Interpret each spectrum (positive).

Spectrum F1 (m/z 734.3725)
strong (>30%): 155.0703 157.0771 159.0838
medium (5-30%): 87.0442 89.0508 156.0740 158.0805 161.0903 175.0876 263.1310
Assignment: Low-mass fragments fit 155.0703 C8H11O3+, 87.0442 C4H7O2+. tR 9.5 min.

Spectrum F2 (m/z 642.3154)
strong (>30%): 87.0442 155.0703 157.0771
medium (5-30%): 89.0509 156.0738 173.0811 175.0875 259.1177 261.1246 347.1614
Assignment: Low-mass fragments fit 173.0811 C8H13O4+, 155.0703 C8H11O3+, 87.0442 C4H7O2+. tR 8.9 min.

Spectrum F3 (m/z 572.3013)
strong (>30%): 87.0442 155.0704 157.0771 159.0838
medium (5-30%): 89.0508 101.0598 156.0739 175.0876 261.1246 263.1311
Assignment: Low-mass fragments fit 155.0704 C8H11O3+, 101.0598 C5H9O2+, 87.0442 C4H7O2+. tR 9.4 min.

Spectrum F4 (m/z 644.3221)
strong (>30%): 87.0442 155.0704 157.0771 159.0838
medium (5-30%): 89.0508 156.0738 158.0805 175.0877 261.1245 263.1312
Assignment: Low-mass fragments fit 155.0704 C8H11O3+, 87.0442 C4H7O2+. tR 8.9 min.

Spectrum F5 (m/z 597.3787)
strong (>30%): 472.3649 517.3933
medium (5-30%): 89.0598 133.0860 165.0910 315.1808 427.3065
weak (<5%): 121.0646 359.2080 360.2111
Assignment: Low-mass fragments fit 133.0860 C6H13O3+, 89.0598 C4H9O2+. tR 11.7 min.

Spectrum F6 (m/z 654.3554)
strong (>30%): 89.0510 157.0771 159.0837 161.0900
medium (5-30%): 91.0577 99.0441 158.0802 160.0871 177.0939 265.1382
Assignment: Low-mass fragments fit 99.0441 C5H7O2+. tR 9.0 min.

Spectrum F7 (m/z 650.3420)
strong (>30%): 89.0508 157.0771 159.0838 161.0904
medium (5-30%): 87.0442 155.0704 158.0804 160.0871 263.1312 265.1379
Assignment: Low-mass fragments fit 155.0704 C8H11O3+, 87.0442 C4H7O2+. tR 9.0 min.

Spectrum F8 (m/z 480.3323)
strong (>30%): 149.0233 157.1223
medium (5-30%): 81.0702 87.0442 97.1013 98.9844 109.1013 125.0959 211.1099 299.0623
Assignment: Tentative composition C27H46NO6+. Confidence 0.80. tR 11.3 min.
Assigned peaks: m/z 81.0702 C6H9+; m/z 87.0442 C4H7O2+; m/z 97.1013 C7H13+; m/z 109.1013 C8H13+; m/z 125.0959 C8H13O+; m/z 149.0233 C8H5O3+; m/z 157.1223 C9H17O2+

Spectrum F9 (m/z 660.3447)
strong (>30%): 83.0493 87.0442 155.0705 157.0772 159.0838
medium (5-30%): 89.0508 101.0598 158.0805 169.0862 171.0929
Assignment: Low-mass fragments fit 169.0862 C9H13O3+, 155.0705 C8H11O3+, 101.0598 C5H9O2+, 87.0442 C4H7O2+, 83.0493 C5H7O+. tR 9.3 min.

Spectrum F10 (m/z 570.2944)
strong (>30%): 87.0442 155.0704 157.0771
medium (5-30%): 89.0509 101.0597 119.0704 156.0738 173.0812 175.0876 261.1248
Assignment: Low-mass fragments fit 173.0812 C8H13O4+, 155.0704 C8H11O3+, 119.0704 C5H11O3+, 101.0597 C5H9O2+, 87.0442 C4H7O2+. tR 9.4 min.

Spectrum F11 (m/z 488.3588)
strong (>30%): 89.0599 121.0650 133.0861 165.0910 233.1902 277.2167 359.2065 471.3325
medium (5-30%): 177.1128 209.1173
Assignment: [M+NH4]+ of C26H46O7, probably CC(C)(C)CC(C)(C)c1ccc(OCCOCCOCCOCCOCCOCCO)cc1. Confidence 0.77. tR 11.6 min.
Possible structures for C26H46O7 [M+NH4]+ (probability): CC(C)(C)CC(C)(C)c1ccc(OCCOCCOCCOCCOCCOCCO)cc1 0.77; other 0.23
Assigned peaks: m/z 121.0650 C8H9O+; m/z 165.0910 C10H13O2+; m/z 209.1173 C12H17O3+; m/z 233.1902 C16H25O+ (piece *CCOc1ccc(C(C)(C)CC(C)(C)C)cc1); m/z 359.2065 C18H31O7+ (piece *c1ccc(OCCOCCOCCOCCOCCOCCO)cc1); m/z 471.3325 C26H47O7+ (loss of NH3)

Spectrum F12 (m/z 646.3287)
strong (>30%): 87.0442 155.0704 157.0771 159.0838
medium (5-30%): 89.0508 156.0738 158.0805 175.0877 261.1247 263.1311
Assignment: Low-mass fragments fit 155.0704 C8H11O3+, 87.0442 C4H7O2+. tR 8.9 min.

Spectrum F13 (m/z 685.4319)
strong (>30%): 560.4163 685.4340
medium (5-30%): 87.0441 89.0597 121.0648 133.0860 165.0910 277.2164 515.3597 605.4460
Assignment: Low-mass fragments fit 133.0860 C6H13O3+, 121.0648 C8H9O+, 89.0597 C4H9O2+, 87.0441 C4H7O2+. Possible markers: 133.0860 (polyethylene glycol unit), 89.0597 (polyethylene glycol unit). tR 11.9 min.

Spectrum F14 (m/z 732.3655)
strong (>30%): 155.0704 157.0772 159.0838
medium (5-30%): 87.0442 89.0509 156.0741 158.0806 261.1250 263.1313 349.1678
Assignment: Low-mass fragments fit 155.0704 C8H11O3+, 87.0442 C4H7O2+. tR 9.5 min.

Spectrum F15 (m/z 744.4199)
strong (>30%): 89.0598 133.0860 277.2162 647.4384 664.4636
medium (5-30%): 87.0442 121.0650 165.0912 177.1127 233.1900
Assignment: Tentative composition C34H66NO14S+. Confidence 0.51. tR 11.9 min.
Assigned peaks: m/z 87.0442 C4H7O2+; m/z 89.0598 C4H9O2+; m/z 121.0650 C8H9O+; m/z 133.0860 C6H13O3+; m/z 165.0912 C10H13O2+; m/z 177.1127 C8H17O4+; m/z 233.1900 C16H25O+; m/z 277.2162 C18H29O2+; m/z 647.4384 C34H63O11+ (loss of H3NO3S); m/z 664.4636 C34H66NO11+ (loss of SO3)

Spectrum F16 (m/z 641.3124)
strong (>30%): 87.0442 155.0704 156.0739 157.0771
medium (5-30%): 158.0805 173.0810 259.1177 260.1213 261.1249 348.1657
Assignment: Tentative composition C30H50NaO13+. This ion alone may not settle the call. Confidence 0.54. tR 9.0 min.
Assigned peaks: m/z 87.0442 C4H7O2+; m/z 155.0704 C8H11O3+; m/z 173.0810 C8H13O4+; m/z 259.1177 C12H19O6+

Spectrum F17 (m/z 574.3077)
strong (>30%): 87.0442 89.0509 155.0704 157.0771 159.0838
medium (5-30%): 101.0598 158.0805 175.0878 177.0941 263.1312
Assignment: Low-mass fragments fit 155.0704 C8H11O3+, 101.0598 C5H9O2+, 87.0442 C4H7O2+. tR 9.4 min.

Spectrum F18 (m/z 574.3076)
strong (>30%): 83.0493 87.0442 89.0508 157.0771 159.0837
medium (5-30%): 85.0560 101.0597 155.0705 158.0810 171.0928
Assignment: Low-mass fragments fit 155.0705 C8H11O3+, 101.0597 C5H9O2+, 87.0442 C4H7O2+, 83.0493 C5H7O+. tR 8.7 min.

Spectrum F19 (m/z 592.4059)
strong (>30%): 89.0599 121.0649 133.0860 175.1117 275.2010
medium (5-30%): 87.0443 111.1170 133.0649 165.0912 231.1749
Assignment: [M+NH4]+ of C30H54O10; a weak lead is CCCCCCc1ccc(OCCOCCOCCOCCOCCOCCOCCOCCOCCO)cc1 or something close to it. Confidence 0.50. tR 8.8 min.
Assigned peaks: m/z 87.0443 C4H7O2+; m/z 89.0599 C4H9O2+; m/z 111.1170 C8H15+; m/z 121.0649 C8H9O+; m/z 133.0649 C9H9O+; m/z 133.0860 C6H13O3+; m/z 165.0912 C10H13O2+; m/z 175.1117 C12H15O+; m/z 231.1749 C16H23O+; m/z 275.2010 C18H27O2+

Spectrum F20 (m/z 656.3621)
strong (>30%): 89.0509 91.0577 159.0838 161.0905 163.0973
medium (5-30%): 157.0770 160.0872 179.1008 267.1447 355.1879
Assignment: Unassigned. tR 9.0 min.

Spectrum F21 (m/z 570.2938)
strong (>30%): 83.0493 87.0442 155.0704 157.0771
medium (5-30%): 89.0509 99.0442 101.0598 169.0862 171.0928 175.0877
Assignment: Low-mass fragments fit 169.0862 C9H13O3+, 155.0704 C8H11O3+, 101.0598 C5H9O2+, 99.0442 C5H7O2+, 87.0442 C4H7O2+, 83.0493 C5H7O+. tR 8.7 min.

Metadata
Source given for the study: environmental samples
MS platform: Q Exactive
Study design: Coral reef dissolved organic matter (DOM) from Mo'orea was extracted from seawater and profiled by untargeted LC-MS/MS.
Setting: coral reef, Mo'orea
Method: Q Exactive LC-MS/MS, PPL extract
Material: seawater DOM (PPL extract)
Dataset: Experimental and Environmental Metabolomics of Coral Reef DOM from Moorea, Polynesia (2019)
